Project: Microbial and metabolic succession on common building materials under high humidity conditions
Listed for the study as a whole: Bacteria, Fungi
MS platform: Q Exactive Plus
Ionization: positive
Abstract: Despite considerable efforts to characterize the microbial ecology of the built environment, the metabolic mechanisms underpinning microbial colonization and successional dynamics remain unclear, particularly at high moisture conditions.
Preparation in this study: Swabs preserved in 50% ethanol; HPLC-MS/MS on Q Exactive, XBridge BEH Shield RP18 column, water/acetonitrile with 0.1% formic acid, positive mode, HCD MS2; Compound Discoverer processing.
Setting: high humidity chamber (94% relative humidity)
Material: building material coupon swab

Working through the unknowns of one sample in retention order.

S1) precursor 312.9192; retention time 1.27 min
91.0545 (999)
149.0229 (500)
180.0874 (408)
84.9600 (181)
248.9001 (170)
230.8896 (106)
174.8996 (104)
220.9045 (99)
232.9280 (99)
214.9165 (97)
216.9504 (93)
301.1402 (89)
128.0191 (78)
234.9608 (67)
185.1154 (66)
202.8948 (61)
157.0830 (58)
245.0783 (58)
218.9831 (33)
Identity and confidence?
Reads as inorganic or metal-containing ion. Estimated probability 0.80.

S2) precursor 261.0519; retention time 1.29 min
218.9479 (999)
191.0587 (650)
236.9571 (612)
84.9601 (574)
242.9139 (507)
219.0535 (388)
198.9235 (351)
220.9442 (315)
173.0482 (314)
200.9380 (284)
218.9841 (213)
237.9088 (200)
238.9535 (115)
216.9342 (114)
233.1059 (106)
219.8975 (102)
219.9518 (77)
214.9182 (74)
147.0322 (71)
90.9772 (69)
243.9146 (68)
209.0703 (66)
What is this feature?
Likely iron adduct ion: FeC8H17N2O4+. Estimated probability 0.70.

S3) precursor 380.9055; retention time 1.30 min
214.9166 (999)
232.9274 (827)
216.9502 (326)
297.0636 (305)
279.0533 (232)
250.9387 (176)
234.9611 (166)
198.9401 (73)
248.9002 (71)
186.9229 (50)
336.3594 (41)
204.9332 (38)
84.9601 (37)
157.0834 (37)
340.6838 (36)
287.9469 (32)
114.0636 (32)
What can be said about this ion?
Reads as inorganic or metal-containing ion. Estimated probability 0.80.

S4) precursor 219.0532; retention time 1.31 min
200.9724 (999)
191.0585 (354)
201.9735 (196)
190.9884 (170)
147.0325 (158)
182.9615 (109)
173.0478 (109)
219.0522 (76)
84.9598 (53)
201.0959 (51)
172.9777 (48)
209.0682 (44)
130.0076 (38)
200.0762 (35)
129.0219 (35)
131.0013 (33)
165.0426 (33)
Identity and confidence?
Likely calcium adduct ion: CaC8H14NO2Na+. A better scan would help confirm this. Estimated probability 0.72.

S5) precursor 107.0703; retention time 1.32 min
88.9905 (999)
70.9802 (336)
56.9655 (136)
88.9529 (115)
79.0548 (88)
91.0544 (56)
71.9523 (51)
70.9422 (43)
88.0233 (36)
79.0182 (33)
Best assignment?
Ion formula probably C4H11O3+. This ion alone may not settle the call. Some main peaks are unassigned, so the spectrum may be mixed.

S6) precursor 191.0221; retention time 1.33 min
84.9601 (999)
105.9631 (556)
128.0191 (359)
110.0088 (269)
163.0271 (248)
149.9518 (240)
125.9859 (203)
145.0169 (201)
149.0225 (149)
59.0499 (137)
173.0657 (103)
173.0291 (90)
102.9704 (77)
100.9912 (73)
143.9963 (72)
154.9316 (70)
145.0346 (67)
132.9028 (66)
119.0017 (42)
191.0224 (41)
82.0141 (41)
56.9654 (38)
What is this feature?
Likely calcium adduct ion: CaC5H11O5+. Estimated probability 0.63.

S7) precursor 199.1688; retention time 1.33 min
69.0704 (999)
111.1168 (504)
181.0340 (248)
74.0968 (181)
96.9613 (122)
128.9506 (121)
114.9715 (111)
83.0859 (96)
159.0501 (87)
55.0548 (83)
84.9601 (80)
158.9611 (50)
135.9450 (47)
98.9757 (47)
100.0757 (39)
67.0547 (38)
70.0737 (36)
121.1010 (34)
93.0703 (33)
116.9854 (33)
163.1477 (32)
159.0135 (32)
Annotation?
Likely formula C12H22O2 ([M+H]+, ion C12H23O2+). A better scan would help confirm this. Estimated probability 0.82.
Peaks:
  111.1168: C8H15+ (loss of C4H8O2)
  83.0859: C6H11+ (loss of C6H12O2)
  69.0704: C5H9+ (loss of C7H14O2)
  55.0548: C4H7+ (loss of C8H16O2)

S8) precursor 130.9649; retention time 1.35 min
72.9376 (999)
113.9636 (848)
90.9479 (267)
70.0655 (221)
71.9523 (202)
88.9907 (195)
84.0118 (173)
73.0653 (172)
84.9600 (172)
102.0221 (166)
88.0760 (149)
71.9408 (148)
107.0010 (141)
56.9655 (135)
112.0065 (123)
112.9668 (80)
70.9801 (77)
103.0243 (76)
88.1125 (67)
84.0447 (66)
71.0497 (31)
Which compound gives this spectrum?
Neutral losses: CH2O2 to 84.9600, C2H2O3 to 56.9655.

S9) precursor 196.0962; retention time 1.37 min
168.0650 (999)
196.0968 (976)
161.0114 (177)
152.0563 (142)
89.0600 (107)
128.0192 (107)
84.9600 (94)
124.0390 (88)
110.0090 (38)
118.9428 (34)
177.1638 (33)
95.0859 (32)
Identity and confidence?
Likely formula C10H14NO3 ([M]+, ion C10H14NO3+). Estimated probability 0.88.
Peaks:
  196.0968: C10H14NO3+ precursor
  168.0650: C8H10NO3+ (loss of C2H4)
  124.0390: C6H6NO2+ (loss of C4H8O)
  89.0600: C4H9O2+ (loss of C6H5NO)
Chance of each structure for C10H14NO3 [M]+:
  CCOC(=O)c1ccc[n+](CCO)c1 (in silico): 0.13
  CCOC(=O)c1cc[n+](CCO)cc1 (in silico): 0.07
  other: 0.80

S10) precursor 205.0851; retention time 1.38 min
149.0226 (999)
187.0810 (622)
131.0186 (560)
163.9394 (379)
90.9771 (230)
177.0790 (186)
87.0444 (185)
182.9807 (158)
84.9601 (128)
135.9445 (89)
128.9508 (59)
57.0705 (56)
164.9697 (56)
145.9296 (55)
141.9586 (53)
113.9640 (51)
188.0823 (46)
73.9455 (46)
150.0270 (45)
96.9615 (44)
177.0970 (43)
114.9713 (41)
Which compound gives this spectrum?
Ion formula probably C12H13O3+. A better scan would help confirm this. Some main peaks are unassigned, so the spectrum may be mixed.

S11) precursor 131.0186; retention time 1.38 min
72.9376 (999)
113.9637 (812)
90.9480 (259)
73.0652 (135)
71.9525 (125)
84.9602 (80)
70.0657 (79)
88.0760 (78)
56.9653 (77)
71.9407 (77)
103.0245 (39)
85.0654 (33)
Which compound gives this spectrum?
Reads as inorganic or metal-containing ion. Estimated probability 0.80.

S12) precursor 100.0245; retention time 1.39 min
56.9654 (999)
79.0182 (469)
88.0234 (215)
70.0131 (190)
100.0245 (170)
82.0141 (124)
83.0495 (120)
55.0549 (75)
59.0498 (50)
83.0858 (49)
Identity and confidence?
Neutral losses: H2O to 82.0141, CH2O to 70.0131.

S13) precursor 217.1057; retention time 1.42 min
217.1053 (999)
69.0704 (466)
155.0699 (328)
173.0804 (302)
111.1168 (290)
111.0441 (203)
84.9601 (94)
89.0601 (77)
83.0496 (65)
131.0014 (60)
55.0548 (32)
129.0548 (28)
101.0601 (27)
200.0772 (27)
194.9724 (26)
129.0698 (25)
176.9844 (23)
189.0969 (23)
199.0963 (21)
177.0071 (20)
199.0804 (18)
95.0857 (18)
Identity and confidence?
Likely formula C10H16O5 ([M+H]+, ion C10H17O5+). Estimated probability 0.86.
Peaks:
  217.1053: C10H17O5+ precursor
  199.0963: C10H15O4+ (loss of H2O)
  173.0804: C8H13O4+ (loss of C2H4O)
  155.0699: C8H11O3+ (loss of C2H6O2)
  129.0548: C6H9O3+ (loss of C4H8O2)
  111.1168: C8H15+ (loss of C2H2O5)
  111.0441: C6H7O2+ (loss of C4H10O3)
  101.0601: C5H9O2+ (loss of C5H8O3)
  89.0601: C4H9O2+ (loss of C6H8O3)
  83.0496: C5H7O+ (loss of C5H10O4)
  69.0704: C5H9+ (loss of C5H8O5)
  55.0548: C4H7+ (loss of C6H10O5)
Chance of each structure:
  Lactone G (AA-DEG), O=C1CCCCC(=O)OCCOCCO1 as [M+H]+: 0.30
  bis(2-hydroxyethyl) hexanedioate, O=C(CCCCC(=O)OCCO)OCCO as [M+H-H2O]+: 0.10
  6-[2-(2-hydroxyethoxy)ethoxy]-6-oxohexanoic acid, O=C(O)CCCCC(=O)OCCOCCO as [M+H-H2O]+: 0.03
  other: 0.57

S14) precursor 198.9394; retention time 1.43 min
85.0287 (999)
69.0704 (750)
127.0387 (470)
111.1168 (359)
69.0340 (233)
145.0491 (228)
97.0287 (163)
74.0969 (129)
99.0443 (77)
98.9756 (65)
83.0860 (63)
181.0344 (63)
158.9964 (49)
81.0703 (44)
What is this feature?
Not annotated.

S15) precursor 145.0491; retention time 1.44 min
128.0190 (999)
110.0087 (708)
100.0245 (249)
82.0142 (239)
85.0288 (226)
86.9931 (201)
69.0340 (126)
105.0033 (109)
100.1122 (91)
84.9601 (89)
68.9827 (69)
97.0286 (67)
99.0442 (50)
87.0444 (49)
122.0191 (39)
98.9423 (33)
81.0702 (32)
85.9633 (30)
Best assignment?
Ion formula C6H9O4+; adduct and structure open. A better scan would help confirm this.

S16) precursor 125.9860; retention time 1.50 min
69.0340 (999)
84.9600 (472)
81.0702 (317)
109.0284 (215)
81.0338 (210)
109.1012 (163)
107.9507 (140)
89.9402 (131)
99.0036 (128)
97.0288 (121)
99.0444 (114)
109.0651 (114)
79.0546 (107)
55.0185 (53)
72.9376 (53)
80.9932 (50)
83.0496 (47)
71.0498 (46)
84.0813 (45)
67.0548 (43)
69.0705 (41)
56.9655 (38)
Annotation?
Likely calcium adduct ion: CaC3H4NO2+. A better scan would help confirm this. Estimated probability 0.77.

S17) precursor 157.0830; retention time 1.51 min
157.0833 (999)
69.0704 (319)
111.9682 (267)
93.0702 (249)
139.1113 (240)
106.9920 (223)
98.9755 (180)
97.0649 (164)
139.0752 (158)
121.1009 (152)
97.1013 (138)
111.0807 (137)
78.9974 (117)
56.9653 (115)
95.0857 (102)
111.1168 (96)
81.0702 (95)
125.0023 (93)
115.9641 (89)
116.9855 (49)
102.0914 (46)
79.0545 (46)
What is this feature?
Ion formula probably C6H14NaO3+. Some main peaks are unassigned, so the spectrum may be mixed.

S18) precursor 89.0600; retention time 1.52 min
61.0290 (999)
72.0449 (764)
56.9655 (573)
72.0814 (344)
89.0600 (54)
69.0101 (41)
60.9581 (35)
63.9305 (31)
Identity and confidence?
Ion formula C4H9O2+; adduct and structure open. A better scan would help confirm this. Some main peaks are unassigned, so the spectrum may be mixed.

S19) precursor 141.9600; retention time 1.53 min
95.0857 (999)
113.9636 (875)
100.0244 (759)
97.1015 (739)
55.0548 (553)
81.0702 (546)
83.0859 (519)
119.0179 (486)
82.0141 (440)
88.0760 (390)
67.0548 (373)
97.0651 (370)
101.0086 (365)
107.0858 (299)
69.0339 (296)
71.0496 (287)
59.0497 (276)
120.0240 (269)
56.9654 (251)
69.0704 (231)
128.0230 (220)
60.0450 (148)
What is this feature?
Not annotated.

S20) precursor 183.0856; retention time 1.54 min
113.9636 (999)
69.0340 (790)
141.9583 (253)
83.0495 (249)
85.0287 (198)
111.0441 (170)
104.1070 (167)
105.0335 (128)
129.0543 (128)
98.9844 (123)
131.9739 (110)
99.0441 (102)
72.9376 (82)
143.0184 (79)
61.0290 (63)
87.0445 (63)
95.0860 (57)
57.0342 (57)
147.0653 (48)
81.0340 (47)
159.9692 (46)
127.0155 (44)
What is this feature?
Ion formula C6H15O6+; adduct and structure open.

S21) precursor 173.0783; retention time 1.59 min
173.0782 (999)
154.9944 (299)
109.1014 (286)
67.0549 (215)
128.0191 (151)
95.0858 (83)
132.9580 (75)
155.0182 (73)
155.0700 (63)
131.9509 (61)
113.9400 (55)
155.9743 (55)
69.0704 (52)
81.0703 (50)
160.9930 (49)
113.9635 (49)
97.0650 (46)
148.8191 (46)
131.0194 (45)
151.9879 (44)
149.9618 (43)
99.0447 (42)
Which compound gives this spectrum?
Ion formula probably C6H14NaO4+. A better scan would help confirm this.

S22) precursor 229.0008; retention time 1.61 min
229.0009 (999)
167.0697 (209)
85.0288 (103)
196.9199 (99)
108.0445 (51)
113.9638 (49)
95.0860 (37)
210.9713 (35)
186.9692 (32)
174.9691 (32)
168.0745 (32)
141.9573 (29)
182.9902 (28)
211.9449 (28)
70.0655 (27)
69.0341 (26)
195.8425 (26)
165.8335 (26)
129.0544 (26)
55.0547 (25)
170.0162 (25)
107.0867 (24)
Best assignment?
Neutral losses: 3 H2O to 174.9691. Fragments with one fitting formula: 85.0288 C4H5O2+, 69.0341 C4H5O+.
